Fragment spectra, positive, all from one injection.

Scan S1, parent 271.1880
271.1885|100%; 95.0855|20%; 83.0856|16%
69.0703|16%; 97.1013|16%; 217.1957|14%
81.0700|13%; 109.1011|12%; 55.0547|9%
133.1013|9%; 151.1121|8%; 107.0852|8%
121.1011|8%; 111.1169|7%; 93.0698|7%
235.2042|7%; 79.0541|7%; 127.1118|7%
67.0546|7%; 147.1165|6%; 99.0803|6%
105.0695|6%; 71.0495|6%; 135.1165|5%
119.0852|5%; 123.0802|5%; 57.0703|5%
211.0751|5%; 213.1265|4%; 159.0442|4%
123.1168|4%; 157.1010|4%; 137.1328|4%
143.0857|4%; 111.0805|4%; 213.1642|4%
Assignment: By mass alone: 69.0703 C5H9+, 67.0546 C5H7+, 55.0547 C4H7+. Candidate ion formulas, none certain: C13H28NaO4+ (score 0.13, explains 90%). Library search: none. Eluted at 243 s.

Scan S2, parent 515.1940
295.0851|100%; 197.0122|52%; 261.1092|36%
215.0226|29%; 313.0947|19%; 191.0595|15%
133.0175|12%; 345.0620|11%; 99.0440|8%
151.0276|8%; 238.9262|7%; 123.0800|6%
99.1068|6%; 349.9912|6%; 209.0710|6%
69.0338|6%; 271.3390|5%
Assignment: By mass alone: 123.0800 C8H11O+, 99.0440 C5H7O2+, 69.0338 C4H5O+. Formula: undetermined. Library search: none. Eluted at 224 s.

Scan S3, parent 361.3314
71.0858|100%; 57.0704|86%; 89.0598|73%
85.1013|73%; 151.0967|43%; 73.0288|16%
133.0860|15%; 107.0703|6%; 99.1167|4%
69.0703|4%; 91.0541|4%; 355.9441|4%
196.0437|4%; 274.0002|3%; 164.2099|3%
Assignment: Fragments: 151.0967 C6H15O4+, 107.0703 C4H11O3+, 85.1013 C6H13+, 73.0288 C3H5O2+, 71.0858 C5H11+, 57.0704 C4H9+. [M+H]+ of C21H44O4; a weak lead is 2-[2-(2-pentadecoxyethoxy)ethoxy]ethanol, CCCCCCCCCCCCCCCOCCOCCOCCO or something close to it. Class: Organooxygen compounds. (p = 0.65). Eluted at 380 s.
Candidates for C21H44O4 [M+H]+, with the chance of each: 2-[2-(2-pentadecoxyethoxy)ethoxy]ethanol, CCCCCCCCCCCCCCCOCCOCCOCCO, p=0.65 | something else, p=0.35

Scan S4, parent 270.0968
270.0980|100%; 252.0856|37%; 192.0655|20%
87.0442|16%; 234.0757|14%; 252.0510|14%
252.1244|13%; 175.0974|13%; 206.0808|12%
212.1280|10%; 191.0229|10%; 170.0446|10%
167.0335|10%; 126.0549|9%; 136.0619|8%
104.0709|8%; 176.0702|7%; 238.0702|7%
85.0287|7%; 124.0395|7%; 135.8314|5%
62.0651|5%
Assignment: Mass differences fit H2O to 252.0856, CH4O to 238.0702, 2 H2O to 234.0757, CH2O2 + H2O to 206.0808. Tentative composition C12H16NO6+. (p = 0.79). Eluted at 30 s.

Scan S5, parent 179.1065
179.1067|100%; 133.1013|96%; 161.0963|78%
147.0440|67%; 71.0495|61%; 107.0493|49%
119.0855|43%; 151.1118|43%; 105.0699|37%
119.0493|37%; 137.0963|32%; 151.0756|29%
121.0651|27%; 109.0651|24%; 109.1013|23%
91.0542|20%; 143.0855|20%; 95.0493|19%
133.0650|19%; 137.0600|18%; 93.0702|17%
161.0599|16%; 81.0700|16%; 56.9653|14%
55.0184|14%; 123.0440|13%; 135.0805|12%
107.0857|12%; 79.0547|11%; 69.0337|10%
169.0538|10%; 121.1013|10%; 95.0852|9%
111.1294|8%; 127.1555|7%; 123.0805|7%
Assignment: Mass differences fit H2O to 161.0963, CO to 151.1118, CH2O2 to 133.1013, C2H4O2 to 119.0855. Ion C11H15O2+, likely [M+H]+ of C11H14O2; structure open. (p = 0.74). Eluted at 84 s.
Candidates, with the chance of each: Loliolide, CC1(C)CC(O)CC2(C)OC(=O)C=C12 as [M+H-H2O]+, p=0.19 | 4a,7-dimethyl-6,8a-dihydro-5H-chromen-2-one, CC1=CC2OC(=O)C=CC2(C)CC1 as [M+H]+, p=0.04 | something else, p=0.77

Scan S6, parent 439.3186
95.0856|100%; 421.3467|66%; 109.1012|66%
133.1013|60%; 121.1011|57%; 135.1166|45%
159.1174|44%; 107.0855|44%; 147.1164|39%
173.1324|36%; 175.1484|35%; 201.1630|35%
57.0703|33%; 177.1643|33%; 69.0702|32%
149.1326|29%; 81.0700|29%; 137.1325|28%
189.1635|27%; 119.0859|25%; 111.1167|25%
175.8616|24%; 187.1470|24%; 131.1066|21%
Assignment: By mass alone: 133.1013 C10H13+, 109.1012 C8H13+, 95.0856 C7H11+. Formula: undetermined. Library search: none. Eluted at 402 s.

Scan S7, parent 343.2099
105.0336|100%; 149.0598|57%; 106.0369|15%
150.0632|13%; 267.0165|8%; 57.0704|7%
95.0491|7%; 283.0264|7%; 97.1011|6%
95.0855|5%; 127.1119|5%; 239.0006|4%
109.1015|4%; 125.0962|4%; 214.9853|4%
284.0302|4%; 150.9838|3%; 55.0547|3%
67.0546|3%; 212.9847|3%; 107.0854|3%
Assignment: By mass alone: 97.1011 C7H13+, 95.0491 C6H7O+, 57.0704 C4H9+. Formula: undetermined. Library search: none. Eluted at 291 s.

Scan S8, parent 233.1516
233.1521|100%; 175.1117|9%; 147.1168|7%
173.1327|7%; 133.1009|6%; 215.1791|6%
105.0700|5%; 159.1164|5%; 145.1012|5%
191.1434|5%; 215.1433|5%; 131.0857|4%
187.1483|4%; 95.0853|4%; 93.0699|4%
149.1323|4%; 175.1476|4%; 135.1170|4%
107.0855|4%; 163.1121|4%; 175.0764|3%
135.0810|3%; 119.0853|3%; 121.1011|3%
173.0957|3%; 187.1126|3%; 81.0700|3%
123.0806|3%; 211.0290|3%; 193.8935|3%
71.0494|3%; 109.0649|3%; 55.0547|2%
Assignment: By mass alone: 159.1164 C12H15+, 133.1009 C10H13+, 95.0853 C7H11+. Candidate ion formulas, none certain: C13H22NaO2+ (score 0.17, explains 81%). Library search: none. Eluted at 259 s.

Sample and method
Sample origin: Homo sapiens
Acquired on: Q Exactive
Sample: method: C18 reverse phase, positive ESI, Q Exactive; extract: ethanol-water (1:1); time: day 18; treatment: bacteriophage therapy with antibiotics; material: nasal cavity swab; clinical group: Staphylococcus aureus device infection
Study: Bacteriophage
